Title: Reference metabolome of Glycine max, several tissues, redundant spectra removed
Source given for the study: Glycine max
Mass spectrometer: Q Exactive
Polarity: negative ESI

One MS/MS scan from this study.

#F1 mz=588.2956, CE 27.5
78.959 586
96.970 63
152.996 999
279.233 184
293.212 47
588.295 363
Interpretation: Tentatively the lipid PS 22:3 (C28H48NO10P, [M-H]-).
Peak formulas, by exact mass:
78.959: O3P-
96.970: H2O4P-
152.996: C3H6O5P-
279.233: C18H31O2-
293.212: C18H29O3-
588.295: precursor
